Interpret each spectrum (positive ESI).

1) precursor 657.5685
Strong (25-100%): 339.2892 [C21H39O3+],603.5323
Medium (5-25%): 95.0860 [C7H11+],109.1017 [C8H13+],621.5455 [C39H73O5+ loss of 2 H2O],121.1012 [C9H13+],135.1175 [C10H15+]
Call: Tentative composition C39H77O7+. Observed at 18.9 min.

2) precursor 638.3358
Strong (25-100%): 621.3085 [C33H51O7P2+ loss of NH3],223.0521 [C11H12O3P+],279.1142 [C15H20O3P+]
Medium (5-25%): 509.1863 [C25H35O7P2+ loss of C8H19N],453.1221 [C21H27O7P2+ loss of C12H27N],335.1779 [C19H28O3P+],147.1173 [C11H15+]
Call: Tentative composition C33H54NO7P2+. Observed at 18.0 min.
Candidates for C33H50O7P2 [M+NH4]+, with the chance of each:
- CC(C)(C)c1ccc(OP2OCC3(CO2)COP(=O)(Oc2ccc(C(C)(C)C)cc2C(C)(C)C)OC3)c(C(C)(C)C)c1, p=45%
- something else, p=55%

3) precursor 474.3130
Strong (25-100%): 306.1258 [C16H21NO3P+ loss of C12H24],250.0631 [C12H13NO3P+],362.1885 [C20H29NO3P+ loss of C8H16],474.3132 [precursor],418.2513 [C24H37NO3P+ loss of C4H8]
Medium (5-25%): 174.0309 [C6H9NO3P+]
Call: Tentative composition C28H45NO3P+. Likely class: Benzene and substituted derivatives. Observed at 16.3 min.
Candidates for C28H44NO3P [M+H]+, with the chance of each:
- CC(C)(C)c1ccc(OP(N)(=O)Oc2ccc(C(C)(C)C)cc2C(C)(C)C)c(C(C)(C)C)c1 (in silico), p=18%
- something else, p=82%

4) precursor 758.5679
Strong (25-100%): 184.0736 [C5H15NO4P+]
Medium (5-25%): 758.5693 [precursor]
Weak (0-5%): 86.0967
Call: Probably PC 34:2, C42H80NO8P, as [M+H]+. Observed at 17.9 min.

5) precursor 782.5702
Strong (25-100%): 184.0733 [C5H15NO4P+]
Medium (5-25%): 782.5676 [precursor]
Weak (0-5%): 86.0965
Call: Lipid PC 36:4 (C44H80NO8P, [M+H]+); chains and positions are not fixed. Observed at 17.1 min.

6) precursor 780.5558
Strong (25-100%): 184.0735 [C5H15NO4P+]
Medium (5-25%): 780.5523 [precursor],86.0967 [C5H12N+]
Call: Ion C44H79NO8P+, likely [M+H]+ of C44H78NO8P; structure open. Observed at 22.8 min.

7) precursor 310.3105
Strong (25-100%): 310.3106 [precursor]
Medium (5-25%): 83.0855 [C6H11+],293.2839 [C20H37O+ loss of NH3],97.1013 [C7H13+],95.0855 [C7H11+],275.2733 [C20H35+ loss of H2O + NH3],81.0700 [C6H9+],69.0698 [C5H9+],100.0759 [C5H10NO+],111.0804 [C7H11O+ loss of C13H29N],121.1014 [C9H13+ loss of C11H27NO],135.1170 [C10H15+ loss of C10H25NO]
Weak (0-5%): 86.0601 [C4H8NO+],149.1322 [C11H17+ loss of C9H23NO],198.1851 [C12H24NO+ loss of C8H16],156.1385 [C9H18NO+ loss of C11H22],170.1537 [C10H20NO+ loss of C10H20],139.1117 [C9H15O+ loss of C11H25N],226.2162 [C14H28NO+ loss of C6H12],184.1688
Call: Ion C20H40NO+, likely [M+H]+ of C20H39NO; structure open. Observed at 16.3 min.

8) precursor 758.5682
Strong (25-100%): 184.0735 [C5H15NO4P+]
Medium (5-25%): 758.5684 [precursor]
Weak (0-5%): 86.0967
Call: Probably PC 34:2, C42H80NO8P, as [M+H]+. Observed at 16.2 min.

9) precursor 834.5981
Strong (25-100%): 184.0736 [C5H15NO4P+]
Medium (5-25%): 834.6002 [precursor]
Weak (0-5%): 86.0971 [C5H12N+]
Call: Lipid PC 40:6 (C48H84NO8P, [M+H]+); chains and positions are not fixed. Observed at 20.5 min.

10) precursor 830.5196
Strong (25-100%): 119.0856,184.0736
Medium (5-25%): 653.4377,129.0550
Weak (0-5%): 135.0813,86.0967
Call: Low-mass fragments fit 129.0550 C6H9O3+, 119.0856 C9H11+. No confident formula. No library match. Observed at 19.3 min.

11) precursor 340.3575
Strong (25-100%): 340.3574 [precursor]
Medium (5-25%): 88.0759 [C4H10NO+],338.3419,102.0916 [C5H12NO+]
Weak (0-5%): 83.0857 [C6H11+],116.1071 [C6H14NO+],74.0598 [C3H8NO+],97.1019 [C7H13+],95.0859 [C7H11+],69.0697 [C5H9+],111.1173 [C8H15+],130.1232 [C7H16NO+]
Call: Tentatively Docosanamide, CCCCCCCCCCCCCCCCCCCCCC(N)=O or a related isomer (C22H45NO, [M+H]+). Likely class: Fatty Acyls. Observed at 19.0 min.
Candidates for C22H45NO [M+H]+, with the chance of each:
- Docosanamide, CCCCCCCCCCCCCCCCCCCCCC(N)=O, p=68%
- something else, p=32%

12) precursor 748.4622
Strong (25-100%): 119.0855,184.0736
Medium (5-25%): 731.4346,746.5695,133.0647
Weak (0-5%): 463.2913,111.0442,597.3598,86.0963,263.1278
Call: Mass differences fit NH3 to 731.4346. Tentative formulas, best first: C41H66NO11+ (87% of fragment height); C39H67NNaO11+ (92% of fragment height). If C41H66NO11+: fragments: 731.4346 C41H63O11+, 463.2913 C23H43O9+, 133.0647 C9H9O+, 119.0855 C9H11+. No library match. Observed at 19.2 min.

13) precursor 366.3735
Strong (25-100%): 366.3730 [precursor]
Medium (5-25%): 349.3466 [C24H45O+ loss of NH3],83.0858 [C6H11+],97.1016 [C7H13+],95.0857 [C7H11+],81.0702 [C6H9+],100.0761 [C5H10NO+],69.0699 [C5H9+],114.0916 [C6H12NO+],135.1174 [C10H15+]
Weak (0-5%): 331.3353 [C24H43+ loss of H2O + NH3],85.1014 [C6H13+],149.1330 [C11H17+],125.0960 [C8H13O+],240.2331 [C15H30NO+ loss of C9H18],139.1119 [C9H15O+],212.2022 [C13H26NO+ loss of C11H22],268.2628 [C17H34NO+ loss of C7H14],163.1481 [C12H19+],170.1544 [C10H20NO+ loss of C14H28],184.1706 [C11H22NO+ loss of C13H26]
Call: Ion C24H48NO+, likely [M+H]+ of C24H47NO; structure open. Observed at 19.0 min.

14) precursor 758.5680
Strong (25-100%): 184.0737 [C5H15NO4P+]
Medium (5-25%): 758.5683 [precursor]
Weak (0-5%): 86.0967 [C5H12N+]
Call: Probably PC 34:2, C42H80NO8P, as [M+H]+. Observed at 17.9 min.

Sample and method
Organism or sample type: Mus musculus
MS platform: impact II
Preparation in this study: Extracts of adherent cells and conditioned media analysed by LC-MS/MS on a Bruker impact II qTOF.
Run details: strain: RAW264.7; material: conditioned medium; time: 0 h post exposure; dose: MOI 200; treatment: exposed to B. thailandensis
Title: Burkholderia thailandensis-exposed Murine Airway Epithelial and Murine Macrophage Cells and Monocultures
